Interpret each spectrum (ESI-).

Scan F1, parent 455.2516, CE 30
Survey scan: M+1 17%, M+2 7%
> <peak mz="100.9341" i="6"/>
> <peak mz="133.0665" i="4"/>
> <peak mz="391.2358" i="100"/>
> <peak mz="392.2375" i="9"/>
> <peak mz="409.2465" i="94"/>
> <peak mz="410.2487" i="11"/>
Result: Neutral losses: CH2O2 to 409.2465, CH2O2 + H2O to 391.2358. Retention 7.2 min.

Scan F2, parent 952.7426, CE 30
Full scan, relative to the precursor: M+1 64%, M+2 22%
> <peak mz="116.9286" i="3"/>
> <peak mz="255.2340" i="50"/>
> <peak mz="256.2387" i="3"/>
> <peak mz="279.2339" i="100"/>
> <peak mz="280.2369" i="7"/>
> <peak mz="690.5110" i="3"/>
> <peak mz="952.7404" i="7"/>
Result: Ion C55H103NO9P-, likely [M-H]- of C55H104NO9P; structure open. Likely class: Glycerophospholipids. Estimated probability 0.99. Retention 7.1 min.
Peaks: 255.2340 C16H31O2- | 279.2339 C18H31O2- | 952.7404 precursor
Candidates for C55H104NO9P [M-H]-, with the chance of each: CCCCCC=CCC=CCCCCCCCC(=O)OC(COC(=O)CCCCCCCCCCCCCCC)COP(=O)(O)OCCNC(=O)CCCCCCCCCCCCCCC: 0.30 | CCCCCC=CCC=CCCCCCCCC(=O)OCC(COP(=O)(O)OCCNC(=O)CCCCCCCCCCCCCCC)OC(=O)CCCCCCCCCCCCCCC: 0.25 | other: 0.45

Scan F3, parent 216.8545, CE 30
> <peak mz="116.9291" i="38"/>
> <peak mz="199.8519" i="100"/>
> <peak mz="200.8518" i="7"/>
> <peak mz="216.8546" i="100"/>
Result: Likely inorganic or metal-containing ion. Estimated probability 0.80. Retention 7.2 min.

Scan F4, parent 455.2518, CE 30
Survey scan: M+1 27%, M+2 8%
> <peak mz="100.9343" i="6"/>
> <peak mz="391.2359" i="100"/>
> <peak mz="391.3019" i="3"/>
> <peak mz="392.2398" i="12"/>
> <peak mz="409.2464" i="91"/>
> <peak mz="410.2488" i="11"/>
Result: Ranked ion formulas (unconfirmed): C21H35N4O7- (score 0.56, explains 71%). Under C21H35N4O7-: fragment formulas: 409.2464 C20H33N4O5-, 391.2359 C20H31N4O4-. Neutral losses: CH2O2 to 409.2464, CH2O2 + H2O to 391.2359. Retention 7.3 min.

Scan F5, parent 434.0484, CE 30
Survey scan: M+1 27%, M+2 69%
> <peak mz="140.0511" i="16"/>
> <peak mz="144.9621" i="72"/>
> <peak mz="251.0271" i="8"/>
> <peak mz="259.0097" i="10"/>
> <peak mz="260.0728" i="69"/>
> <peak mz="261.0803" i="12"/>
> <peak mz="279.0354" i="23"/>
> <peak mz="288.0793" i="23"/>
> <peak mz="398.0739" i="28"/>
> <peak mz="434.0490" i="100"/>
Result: [M-H]- of C23H15Cl2N3O2; a weak lead is O=C(Nc1ccccc1)c1cc2ccccc2c(N=Nc2cc(Cl)ccc2Cl)c1O or something close to it. Likely class: Naphthalenes. Estimated probability 0.51. Retention 7.2 min.
Peaks: 140.0511 C10H6N- | 144.9621 C6H3Cl2- | 251.0271 C16H8ClO- | 259.0097 C15H9Cl2- | 260.0728 C17H10NO2- | 261.0803 C17H11NO2-• | 288.0793 C17H10N3O2- | 434.0490 precursor
Candidates for C23H15Cl2N3O2 [M-H]-, with the chance of each: O=C(Nc1ccccc1)c1cc2ccccc2c(N=Nc2cc(Cl)ccc2Cl)c1O: 0.41 | O=C(Nc1ccccc1)c1cc2ccccc2c(N=Nc2ccc(Cl)cc2Cl)c1O (in silico): 0.04 | other: 0.55

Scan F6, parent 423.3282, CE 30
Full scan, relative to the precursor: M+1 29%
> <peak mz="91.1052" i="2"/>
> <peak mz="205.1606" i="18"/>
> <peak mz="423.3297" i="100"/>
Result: Ion C29H43O2-, likely [M-H]- of C29H44O2; structure open. Likely class: Benzene and substituted derivatives. A better scan would help confirm this. Estimated probability 0.79. Retention 7.3 min.
Peaks: 205.1606 C14H21O- | 423.3297 precursor
Candidates for C29H44O2 [M-H]-, with the chance of each: Antioxidant 702, CC(C)(C)c1cc(Cc2cc(C(C)(C)C)c(O)c(C(C)(C)C)c2)cc(C(C)(C)C)c1O: 0.30 | CC(C)(C)c1cc(Cc2cc(C(C)(C)C)cc(C(C)(C)C)c2O)c(O)c(C(C)(C)C)c1: 0.05 | CC(C)CCCCCc1ccc(O)c(Cc2cc(CCCCCC(C)C)ccc2O)c1: 0.03 | other: 0.62

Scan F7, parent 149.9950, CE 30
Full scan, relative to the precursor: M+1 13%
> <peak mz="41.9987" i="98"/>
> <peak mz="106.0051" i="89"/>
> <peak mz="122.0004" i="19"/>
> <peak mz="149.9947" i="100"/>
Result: Ion C5N3O3-, likely [M-H]- of C5HN3O3; structure open. Estimated probability 0.82. Retention 7.1 min.
Peaks: 106.0051 C4N3O- (loss of CO2) | 122.0004 C4N3O2- (loss of CO) | 149.9947 precursor
Candidates for C5HN3O3 [M-H]-, with the chance of each: [1,3]oxazolo[5,4-d]pyrimidine-2,5-dione, O=C1N=CC2=NC(=O)OC2=N1: 0.16 | pyrrolo[3,4-d]imidazole-2,4,6-trione, O=c1nc2c(=O)[nH]c(=O)c-2n1: 0.06 | other: 0.78

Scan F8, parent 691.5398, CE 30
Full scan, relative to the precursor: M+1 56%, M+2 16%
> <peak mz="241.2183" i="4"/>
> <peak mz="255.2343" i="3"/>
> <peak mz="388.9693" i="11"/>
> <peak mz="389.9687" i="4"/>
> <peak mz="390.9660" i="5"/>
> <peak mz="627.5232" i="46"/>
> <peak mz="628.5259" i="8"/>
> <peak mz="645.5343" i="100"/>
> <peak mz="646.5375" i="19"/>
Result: Likely inorganic or metal-containing ion. Estimated probability 0.80. Retention 7.2 min.

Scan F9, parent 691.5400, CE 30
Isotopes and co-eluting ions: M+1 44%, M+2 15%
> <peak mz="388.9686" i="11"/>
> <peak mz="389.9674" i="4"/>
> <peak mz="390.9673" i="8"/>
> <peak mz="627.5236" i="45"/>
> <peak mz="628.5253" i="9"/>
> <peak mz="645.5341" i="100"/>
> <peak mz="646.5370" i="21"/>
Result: Likely inorganic or metal-containing ion. Estimated probability 0.80. Retention 7.2 min.

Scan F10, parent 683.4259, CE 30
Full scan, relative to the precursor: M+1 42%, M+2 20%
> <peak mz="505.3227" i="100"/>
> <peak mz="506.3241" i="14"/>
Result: Ranked ion formulas (unconfirmed): C34H59N4O10- (score 0.16, explains 93%). Retention 7.1 min.

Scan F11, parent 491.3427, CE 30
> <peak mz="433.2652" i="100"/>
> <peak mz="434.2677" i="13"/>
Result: Ranked ion formulas (unconfirmed): C26H51O6S- (score 0.14, explains 57%). The spectrum may be mixed. Retention 7.1 min.

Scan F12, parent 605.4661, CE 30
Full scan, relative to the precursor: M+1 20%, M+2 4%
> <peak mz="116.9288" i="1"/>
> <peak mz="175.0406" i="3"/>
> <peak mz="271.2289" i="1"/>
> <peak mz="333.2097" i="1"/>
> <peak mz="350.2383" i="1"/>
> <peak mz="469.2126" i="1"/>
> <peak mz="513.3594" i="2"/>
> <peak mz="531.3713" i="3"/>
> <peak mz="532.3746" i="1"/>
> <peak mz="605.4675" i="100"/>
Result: Ion C33H66NO6S-, likely [M-H]- of C33H67NO6S; structure open. The selected precursor is its M+1 isotope peak. Estimated probability 0.75. Retention 7.1 min.

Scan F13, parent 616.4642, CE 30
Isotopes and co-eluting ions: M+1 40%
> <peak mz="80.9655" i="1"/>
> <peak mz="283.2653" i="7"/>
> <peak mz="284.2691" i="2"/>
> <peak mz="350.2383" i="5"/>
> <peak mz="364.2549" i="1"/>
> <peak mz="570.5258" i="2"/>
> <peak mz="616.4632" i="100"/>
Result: Ion C34H66NO6S-, likely [M-H]- of C34H67NO6S; structure open. Likely class: Fatty Acyls. A better scan would help confirm this. Estimated probability 0.76. Retention 7.1 min.
Peaks: 80.9655 HO3S- | 283.2653 C18H35O2- | 350.2383 C17H36NO4S- | 364.2549 C18H38NO4S- | 616.4632 precursor
Candidates for C34H67NO6S [M-H]-, with the chance of each: Flavocristamide A, CC(C)CCCCCCCCCC=CC(O)C(CS(=O)(=O)O)NC(=O)CC(O)CCCCCCCCCCCC(C)C: 0.35 | CCCCCCCCCCCCC=CC(O)C(CS(=O)(=O)O)NC(=O)C(O)CCCCCCCCCCCCCCC: 0.05 | other: 0.60

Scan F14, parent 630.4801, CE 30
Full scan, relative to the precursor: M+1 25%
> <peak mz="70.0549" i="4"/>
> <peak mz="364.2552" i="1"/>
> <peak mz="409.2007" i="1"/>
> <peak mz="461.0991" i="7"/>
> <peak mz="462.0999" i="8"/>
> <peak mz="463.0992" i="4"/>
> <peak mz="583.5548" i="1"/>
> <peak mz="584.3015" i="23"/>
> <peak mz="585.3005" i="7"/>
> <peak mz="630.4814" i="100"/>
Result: Ion formula probably C35H68NO6S-. Retention 7.2 min.

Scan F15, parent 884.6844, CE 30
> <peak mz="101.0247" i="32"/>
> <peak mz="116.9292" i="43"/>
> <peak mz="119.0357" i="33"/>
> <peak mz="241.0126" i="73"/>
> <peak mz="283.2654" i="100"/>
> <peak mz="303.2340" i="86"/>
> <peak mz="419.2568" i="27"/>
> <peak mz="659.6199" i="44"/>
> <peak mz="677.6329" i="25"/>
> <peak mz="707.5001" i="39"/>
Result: Unassigned. Retention 7.1 min.

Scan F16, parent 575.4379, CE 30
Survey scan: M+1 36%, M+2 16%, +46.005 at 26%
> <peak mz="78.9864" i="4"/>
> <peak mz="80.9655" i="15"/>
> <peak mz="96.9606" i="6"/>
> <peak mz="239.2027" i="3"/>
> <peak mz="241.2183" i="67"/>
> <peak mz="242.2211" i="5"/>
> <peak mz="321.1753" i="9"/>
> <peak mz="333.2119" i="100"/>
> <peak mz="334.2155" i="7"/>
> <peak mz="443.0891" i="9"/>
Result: Ranked ion formulas (unconfirmed): C32H63O6S- (score 0.11, explains 65%). Retention 7.3 min.

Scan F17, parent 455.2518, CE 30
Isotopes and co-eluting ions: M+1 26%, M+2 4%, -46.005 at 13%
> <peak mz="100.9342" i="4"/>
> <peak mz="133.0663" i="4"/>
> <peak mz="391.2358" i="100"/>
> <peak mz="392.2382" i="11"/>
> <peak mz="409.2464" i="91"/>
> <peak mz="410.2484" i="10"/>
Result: Ranked ion formulas (unconfirmed): C23H40N2O3PS- (score 0.13, explains 83%). Neutral losses: CH2O2 to 409.2464, CH2O2 + H2O to 391.2358. Retention 7.1 min.

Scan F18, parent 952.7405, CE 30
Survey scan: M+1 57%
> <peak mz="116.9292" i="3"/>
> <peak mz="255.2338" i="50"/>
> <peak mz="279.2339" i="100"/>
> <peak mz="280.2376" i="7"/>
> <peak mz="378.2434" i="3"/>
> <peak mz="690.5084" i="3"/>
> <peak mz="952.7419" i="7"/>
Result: Ion C55H103NO9P-, likely [M-H]- of C55H104NO9P; structure open. Likely class: Glycerophospholipids. Estimated probability 0.99. Retention 7.1 min.
Peaks: 255.2338 C16H31O2- | 279.2339 C18H31O2- | 952.7419 precursor
Candidates for C55H104NO9P [M-H]-, with the chance of each: CCCCCC=CCC=CCCCCCCCC(=O)OC(COC(=O)CCCCCCCCCCCCCCC)COP(=O)(O)OCCNC(=O)CCCCCCCCCCCCCCC: 0.30 | CCCCCC=CCC=CCCCCCCCC(=O)OCC(COP(=O)(O)OCCNC(=O)CCCCCCCCCCCCCCC)OC(=O)CCCCCCCCCCCCCCC: 0.25 | other: 0.45

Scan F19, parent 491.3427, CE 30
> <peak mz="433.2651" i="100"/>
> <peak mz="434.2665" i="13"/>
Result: Ranked ion formulas (unconfirmed): C26H51O6S- (score 0.20, explains 65%). The spectrum may be mixed. Retention 7.2 min.

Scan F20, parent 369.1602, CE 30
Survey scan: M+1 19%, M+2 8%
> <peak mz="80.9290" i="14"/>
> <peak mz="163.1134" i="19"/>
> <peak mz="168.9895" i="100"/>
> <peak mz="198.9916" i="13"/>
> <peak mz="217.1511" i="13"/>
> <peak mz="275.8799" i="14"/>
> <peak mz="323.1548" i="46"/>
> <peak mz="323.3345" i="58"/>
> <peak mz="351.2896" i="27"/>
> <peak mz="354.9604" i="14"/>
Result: Neutral losses: CH2O2 to 323.1548. Retention 7.2 min.

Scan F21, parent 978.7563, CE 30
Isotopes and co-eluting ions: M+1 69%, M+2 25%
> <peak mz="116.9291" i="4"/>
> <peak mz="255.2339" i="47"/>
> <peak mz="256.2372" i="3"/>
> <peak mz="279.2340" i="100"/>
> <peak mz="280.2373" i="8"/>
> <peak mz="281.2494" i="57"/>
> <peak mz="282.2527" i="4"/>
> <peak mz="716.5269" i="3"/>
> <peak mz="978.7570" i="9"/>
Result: Ion C57H105NO9P-, likely [M-H]- of C57H106NO9P; structure open. Likely class: Glycerophospholipids. Estimated probability 0.99. Retention 7.2 min.
Peaks: 255.2339 C16H31O2- | 279.2340 C18H31O2- | 281.2494 C18H33O2- | 978.7570 precursor
Candidates for C57H106NO9P [M-H]-, with the chance of each: CCCCCC=CCC=CCCCCCCCC(=O)OC(COC(=O)CCCCCCCCCCCCCCC)COP(=O)(O)OCCNC(=O)CCCCCCCCCC=CCCCCCC: 0.19 | other: 0.81

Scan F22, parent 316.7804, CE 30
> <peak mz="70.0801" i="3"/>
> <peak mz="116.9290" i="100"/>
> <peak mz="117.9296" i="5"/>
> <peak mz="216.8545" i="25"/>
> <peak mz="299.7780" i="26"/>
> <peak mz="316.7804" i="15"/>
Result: Likely inorganic or metal-containing ion. Estimated probability 0.80. Retention 7.2 min.

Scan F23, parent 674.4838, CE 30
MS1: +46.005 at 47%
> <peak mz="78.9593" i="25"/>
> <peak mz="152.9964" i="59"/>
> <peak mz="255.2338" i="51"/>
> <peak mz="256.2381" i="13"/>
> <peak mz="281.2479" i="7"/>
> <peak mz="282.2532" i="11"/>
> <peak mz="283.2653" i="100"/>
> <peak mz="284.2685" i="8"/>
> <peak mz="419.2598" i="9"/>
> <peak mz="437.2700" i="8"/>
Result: A weak lead: PA 34:1, C37H71O8P, [M-H]-. The selected precursor is its M+1 isotope peak. Estimated probability 0.65. Retention 7.1 min.

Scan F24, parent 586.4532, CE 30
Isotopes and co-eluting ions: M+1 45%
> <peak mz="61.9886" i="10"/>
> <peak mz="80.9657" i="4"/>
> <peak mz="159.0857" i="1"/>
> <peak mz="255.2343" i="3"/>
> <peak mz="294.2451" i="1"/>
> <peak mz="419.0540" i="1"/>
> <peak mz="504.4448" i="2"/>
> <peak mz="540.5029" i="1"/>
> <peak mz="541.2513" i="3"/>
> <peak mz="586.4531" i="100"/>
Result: Ion formula probably C33H64NO5S-. Likely class: Fatty Acyls. Estimated probability 0.86. Retention 7.1 min.
Peaks: 80.9657 HO3S- | 159.0857 C8H15OS- | 255.2343 C16H31O2- | 294.2451 C18H32NO2- | 586.4531 precursor

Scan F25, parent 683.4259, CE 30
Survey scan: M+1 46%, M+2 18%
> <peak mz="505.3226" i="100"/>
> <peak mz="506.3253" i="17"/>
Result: Ranked ion formulas (unconfirmed): C34H59N4O10- (score 0.24, explains 94%). Retention 7.2 min.

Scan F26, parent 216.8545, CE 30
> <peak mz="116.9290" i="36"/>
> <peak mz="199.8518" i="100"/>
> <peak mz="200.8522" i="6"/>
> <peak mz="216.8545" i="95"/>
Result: Likely inorganic or metal-containing ion. Estimated probability 0.80. Retention 7.1 min.

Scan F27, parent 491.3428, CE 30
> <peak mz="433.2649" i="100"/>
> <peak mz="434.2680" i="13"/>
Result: Ranked ion formulas (unconfirmed): C26H51O6S- (score 0.31, explains 79%). The spectrum may be mixed. Retention 7.3 min.

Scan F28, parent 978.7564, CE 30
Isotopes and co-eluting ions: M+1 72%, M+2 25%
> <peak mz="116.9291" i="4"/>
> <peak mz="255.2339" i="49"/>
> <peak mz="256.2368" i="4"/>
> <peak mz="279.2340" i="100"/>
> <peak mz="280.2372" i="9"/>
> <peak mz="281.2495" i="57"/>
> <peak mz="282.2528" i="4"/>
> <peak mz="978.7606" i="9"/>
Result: Ion C57H105NO9P-, likely [M-H]- of C57H106NO9P; structure open. Likely class: Glycerophospholipids. Estimated probability 0.99. Retention 7.2 min.
Peaks: 255.2339 C16H31O2- | 279.2340 C18H31O2- | 281.2495 C18H33O2- | 978.7606 precursor
Candidates for C57H106NO9P [M-H]-, with the chance of each: CCCCCC=CCC=CCCCCCCCC(=O)OC(COC(=O)CCCCCCCCCCCCCCC)COP(=O)(O)OCCNC(=O)CCCCCCCCCC=CCCCCCC: 0.19 | other: 0.81

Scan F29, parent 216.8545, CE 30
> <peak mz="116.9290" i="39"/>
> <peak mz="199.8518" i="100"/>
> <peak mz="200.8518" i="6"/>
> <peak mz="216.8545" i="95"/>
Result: Likely inorganic or metal-containing ion. Estimated probability 0.80. Retention 7.3 min.

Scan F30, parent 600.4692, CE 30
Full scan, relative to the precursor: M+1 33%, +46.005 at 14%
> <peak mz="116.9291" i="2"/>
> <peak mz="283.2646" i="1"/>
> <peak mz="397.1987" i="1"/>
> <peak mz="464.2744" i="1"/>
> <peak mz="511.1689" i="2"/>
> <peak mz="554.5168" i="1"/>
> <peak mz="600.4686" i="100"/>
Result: Ion formula probably C34H66NO5S-. A better scan would help confirm this. Retention 7.3 min.

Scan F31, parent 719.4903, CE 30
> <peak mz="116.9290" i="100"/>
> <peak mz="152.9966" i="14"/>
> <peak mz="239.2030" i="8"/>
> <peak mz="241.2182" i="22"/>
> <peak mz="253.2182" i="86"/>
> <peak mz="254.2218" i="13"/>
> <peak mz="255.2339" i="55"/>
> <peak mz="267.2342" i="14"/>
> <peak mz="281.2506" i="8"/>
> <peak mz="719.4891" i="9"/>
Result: The ion is C38H72O10P-. Likely class: Glycerophospholipids. Estimated probability 1.00. The spectrum may be mixed. Retention 7.3 min.
Peaks: 152.9966 C3H6O5P- | 239.2030 C15H27O2- | 241.2182 C15H29O2- | 253.2182 C16H29O2- | 255.2339 C16H31O2- | 267.2342 C17H31O2- | 281.2506 C18H33O2- | 719.4891 precursor

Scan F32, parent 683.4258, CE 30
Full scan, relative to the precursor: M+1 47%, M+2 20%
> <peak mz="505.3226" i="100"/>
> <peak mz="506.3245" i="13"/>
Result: Ranked ion formulas (unconfirmed): C34H59N4O10- (score 0.12, explains 83%). Retention 7.2 min.

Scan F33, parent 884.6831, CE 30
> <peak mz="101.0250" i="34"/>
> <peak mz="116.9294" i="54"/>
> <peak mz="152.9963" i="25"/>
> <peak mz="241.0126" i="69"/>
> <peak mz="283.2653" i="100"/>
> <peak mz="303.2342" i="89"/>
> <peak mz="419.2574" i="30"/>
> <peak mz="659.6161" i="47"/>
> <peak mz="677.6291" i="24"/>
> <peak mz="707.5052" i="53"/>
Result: No confident match or formula. Retention 7.2 min.

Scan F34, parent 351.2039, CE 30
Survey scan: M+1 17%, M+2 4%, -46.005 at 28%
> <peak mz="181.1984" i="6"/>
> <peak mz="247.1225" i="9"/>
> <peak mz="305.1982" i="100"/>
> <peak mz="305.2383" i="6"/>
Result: The ion is C16H31O8-. A better scan would help confirm this. Estimated probability 0.90. Retention 7.3 min.
Peaks: 305.1982 C15H29O6- (loss of CH2O2)

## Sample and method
Instrument: Thermo Orbitrap Exploris 120
Study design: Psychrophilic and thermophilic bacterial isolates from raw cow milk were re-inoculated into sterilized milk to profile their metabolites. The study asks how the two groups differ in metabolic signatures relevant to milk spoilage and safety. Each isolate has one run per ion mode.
Sample metadata: method: negative ion mode; group: psychrophile; treatment: psychrophilic isolate inoculated, 6.5 C for 10 days; strain: isolate A40; material: sterilized milk culture
Study: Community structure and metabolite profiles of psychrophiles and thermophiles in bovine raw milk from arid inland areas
